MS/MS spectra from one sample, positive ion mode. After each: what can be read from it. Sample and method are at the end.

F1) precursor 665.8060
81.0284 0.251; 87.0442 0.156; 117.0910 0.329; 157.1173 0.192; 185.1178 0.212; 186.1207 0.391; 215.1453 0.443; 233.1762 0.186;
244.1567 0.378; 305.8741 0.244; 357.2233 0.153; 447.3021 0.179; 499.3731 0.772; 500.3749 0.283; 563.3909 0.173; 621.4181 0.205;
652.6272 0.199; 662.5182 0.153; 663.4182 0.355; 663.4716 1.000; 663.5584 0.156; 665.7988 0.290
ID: Likely inorganic or metal-containing ion. This scan alone may not settle the call. RT 9.9 min.

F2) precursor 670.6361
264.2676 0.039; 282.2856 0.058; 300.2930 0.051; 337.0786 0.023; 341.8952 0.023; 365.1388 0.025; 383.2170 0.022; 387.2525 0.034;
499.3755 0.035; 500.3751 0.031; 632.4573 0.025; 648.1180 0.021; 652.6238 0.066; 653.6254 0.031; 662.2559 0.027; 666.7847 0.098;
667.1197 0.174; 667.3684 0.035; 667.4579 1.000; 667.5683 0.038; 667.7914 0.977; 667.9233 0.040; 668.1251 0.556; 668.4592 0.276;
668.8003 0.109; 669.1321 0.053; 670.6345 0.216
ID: Ion formula probably C41H84NO5+. Much of the strong signal is not assigned to this ion. RT 9.9 min.

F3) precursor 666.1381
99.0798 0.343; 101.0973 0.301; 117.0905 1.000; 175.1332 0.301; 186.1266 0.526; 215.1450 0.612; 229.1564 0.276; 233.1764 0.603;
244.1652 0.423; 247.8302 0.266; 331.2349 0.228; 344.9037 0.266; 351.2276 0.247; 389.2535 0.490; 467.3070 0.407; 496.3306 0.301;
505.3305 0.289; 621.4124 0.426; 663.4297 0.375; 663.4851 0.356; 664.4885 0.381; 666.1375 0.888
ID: Likely inorganic or metal-containing ion. This scan alone may not settle the call. RT 9.9 min.

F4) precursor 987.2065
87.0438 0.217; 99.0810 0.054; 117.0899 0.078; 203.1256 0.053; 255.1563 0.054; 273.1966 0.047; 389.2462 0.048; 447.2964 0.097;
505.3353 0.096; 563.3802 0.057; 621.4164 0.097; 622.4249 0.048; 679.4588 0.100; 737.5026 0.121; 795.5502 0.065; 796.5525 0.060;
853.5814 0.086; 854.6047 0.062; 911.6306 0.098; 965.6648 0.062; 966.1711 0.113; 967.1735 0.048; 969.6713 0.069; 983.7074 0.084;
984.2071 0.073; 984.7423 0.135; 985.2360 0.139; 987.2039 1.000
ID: Small ions: 99.0810 C6H11O+, 87.0438 C4H7O2+. No confident formula. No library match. RT 10.0 min.

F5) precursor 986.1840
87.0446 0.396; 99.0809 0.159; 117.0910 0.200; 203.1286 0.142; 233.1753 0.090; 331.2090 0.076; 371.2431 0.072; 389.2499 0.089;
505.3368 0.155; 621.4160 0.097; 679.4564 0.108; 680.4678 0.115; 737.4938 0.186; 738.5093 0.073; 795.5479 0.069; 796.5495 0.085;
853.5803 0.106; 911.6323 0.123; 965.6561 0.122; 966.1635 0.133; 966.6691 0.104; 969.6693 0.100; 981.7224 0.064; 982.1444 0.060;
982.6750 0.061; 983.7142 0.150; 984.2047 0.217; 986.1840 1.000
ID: Small ions: 99.0809 C6H11O+, 87.0446 C4H7O2+. No confident formula. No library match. RT 10.0 min.

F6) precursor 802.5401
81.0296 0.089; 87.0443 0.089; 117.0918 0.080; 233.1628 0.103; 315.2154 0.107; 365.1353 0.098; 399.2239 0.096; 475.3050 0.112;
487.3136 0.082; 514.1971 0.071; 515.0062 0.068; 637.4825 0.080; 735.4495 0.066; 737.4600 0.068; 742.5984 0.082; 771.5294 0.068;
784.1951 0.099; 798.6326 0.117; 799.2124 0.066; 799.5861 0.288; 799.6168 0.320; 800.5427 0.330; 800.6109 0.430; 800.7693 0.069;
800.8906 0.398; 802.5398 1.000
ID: Small ions: 117.0918 C6H13O2+, 87.0443 C4H7O2+. No confident formula. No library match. RT 10.0 min.

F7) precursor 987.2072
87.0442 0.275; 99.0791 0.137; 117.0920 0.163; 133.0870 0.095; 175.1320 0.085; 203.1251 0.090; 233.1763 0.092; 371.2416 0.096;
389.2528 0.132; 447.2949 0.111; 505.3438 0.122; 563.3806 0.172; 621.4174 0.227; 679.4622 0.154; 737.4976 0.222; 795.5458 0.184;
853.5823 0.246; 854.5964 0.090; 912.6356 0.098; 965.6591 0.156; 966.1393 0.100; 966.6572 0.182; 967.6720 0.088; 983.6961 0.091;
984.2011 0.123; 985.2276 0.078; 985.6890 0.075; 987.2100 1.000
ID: Small ions: 133.0870 C6H13O3+, 117.0920 C6H13O2+, 87.0442 C4H7O2+. No confident formula. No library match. RT 10.1 min.

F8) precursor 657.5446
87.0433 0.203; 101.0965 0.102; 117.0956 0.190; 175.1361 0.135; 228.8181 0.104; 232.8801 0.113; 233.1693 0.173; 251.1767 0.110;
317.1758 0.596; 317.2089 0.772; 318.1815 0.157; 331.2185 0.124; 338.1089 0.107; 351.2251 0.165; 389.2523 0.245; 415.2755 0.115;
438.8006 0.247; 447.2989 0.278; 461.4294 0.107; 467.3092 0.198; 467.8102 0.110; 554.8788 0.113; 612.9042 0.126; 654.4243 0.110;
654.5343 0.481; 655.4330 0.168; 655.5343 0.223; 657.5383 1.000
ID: Small ions: 101.0965 C6H13O+, 87.0433 C4H7O2+. No confident formula. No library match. RT 10.1 min.

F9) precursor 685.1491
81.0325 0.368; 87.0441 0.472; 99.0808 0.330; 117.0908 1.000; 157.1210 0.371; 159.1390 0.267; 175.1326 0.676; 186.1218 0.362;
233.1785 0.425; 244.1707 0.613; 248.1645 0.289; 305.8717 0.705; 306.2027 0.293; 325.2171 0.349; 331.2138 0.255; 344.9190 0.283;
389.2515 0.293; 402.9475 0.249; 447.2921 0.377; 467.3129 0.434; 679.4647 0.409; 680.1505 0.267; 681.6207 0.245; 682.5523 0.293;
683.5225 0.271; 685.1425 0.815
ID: Small ions: 159.1390 C9H19O2+, 99.0808 C6H11O+, 87.0441 C4H7O2+. No confident formula. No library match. RT 10.2 min.

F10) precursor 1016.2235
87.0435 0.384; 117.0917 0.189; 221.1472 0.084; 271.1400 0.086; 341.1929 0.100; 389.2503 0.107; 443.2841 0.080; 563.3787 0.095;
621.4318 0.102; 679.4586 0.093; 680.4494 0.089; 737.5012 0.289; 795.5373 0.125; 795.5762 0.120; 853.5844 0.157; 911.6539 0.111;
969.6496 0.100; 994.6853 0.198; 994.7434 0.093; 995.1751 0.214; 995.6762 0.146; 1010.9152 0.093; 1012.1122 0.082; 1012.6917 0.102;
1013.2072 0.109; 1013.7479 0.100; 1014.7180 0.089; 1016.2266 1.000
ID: Small ions: 117.0917 C6H13O2+, 87.0435 C4H7O2+. No confident formula. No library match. RT 10.2 min.

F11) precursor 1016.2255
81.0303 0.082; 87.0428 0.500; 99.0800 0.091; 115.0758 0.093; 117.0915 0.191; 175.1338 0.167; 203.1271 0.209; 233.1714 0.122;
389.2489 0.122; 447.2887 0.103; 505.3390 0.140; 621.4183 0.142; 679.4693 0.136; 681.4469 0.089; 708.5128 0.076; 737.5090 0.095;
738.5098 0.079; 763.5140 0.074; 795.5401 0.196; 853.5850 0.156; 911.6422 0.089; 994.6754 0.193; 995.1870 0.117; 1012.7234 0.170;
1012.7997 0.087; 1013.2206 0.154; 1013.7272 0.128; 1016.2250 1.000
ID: Small ions: 117.0915 C6H13O2+, 115.0758 C6H11O2+. No confident formula. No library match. RT 10.2 min.

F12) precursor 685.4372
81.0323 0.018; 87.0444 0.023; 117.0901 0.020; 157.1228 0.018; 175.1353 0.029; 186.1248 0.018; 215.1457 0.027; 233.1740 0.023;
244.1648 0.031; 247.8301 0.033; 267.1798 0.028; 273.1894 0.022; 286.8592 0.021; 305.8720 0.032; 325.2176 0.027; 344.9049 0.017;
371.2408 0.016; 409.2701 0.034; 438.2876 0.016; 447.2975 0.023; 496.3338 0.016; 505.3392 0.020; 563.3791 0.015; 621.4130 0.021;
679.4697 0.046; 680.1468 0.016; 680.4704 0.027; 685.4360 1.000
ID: Ion formula probably C42H63NaO4P+. This ion alone may not settle the call. RT 10.2 min.

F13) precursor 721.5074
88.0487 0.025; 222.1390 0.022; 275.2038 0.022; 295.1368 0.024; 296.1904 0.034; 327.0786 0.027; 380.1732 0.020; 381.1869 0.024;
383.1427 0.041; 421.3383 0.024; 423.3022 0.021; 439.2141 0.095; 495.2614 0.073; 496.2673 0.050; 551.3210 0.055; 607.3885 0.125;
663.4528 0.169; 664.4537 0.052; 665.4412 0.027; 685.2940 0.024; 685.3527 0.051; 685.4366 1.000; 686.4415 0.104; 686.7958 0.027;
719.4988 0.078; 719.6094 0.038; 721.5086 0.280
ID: Ion formula probably C44H70N2O4P+. This ion alone may not settle the call. Much of the strong signal is not assigned to this ion. RT 10.2 min.

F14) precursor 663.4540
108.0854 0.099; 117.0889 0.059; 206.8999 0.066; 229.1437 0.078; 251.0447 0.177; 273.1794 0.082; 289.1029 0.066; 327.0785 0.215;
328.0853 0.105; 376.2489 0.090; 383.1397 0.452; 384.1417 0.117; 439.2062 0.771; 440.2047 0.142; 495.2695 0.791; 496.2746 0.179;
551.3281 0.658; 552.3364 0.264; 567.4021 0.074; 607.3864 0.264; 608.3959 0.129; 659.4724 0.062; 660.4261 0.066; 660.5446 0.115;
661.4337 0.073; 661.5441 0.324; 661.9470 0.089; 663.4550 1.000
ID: [M+H]+ of C42H63O4P, probably Tris(2,4-di-tert-butylphenyl)phosphate, CC(C)(C)c1ccc(OP(=O)(Oc2ccc(C(C)(C)C)cc2C(C)(C)C)Oc2ccc(C(C)(C)C)cc2C(C)(C)C)c(C(C)(C)C)c1. RT 10.2 min.

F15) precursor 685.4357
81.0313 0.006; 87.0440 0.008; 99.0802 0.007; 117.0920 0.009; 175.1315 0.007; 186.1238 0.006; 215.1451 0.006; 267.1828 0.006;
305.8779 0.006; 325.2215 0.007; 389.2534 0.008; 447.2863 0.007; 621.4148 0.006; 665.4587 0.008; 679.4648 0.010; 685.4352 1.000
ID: Ion formula probably C42H63NaO4P+. This ion alone may not settle the call. RT 10.3 min.

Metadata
Species: Homo sapiens
Mass spectrometer: maXis
Study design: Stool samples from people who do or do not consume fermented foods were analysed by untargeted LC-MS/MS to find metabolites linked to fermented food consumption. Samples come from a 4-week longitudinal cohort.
Material: feces
Project: Danone fermentation study
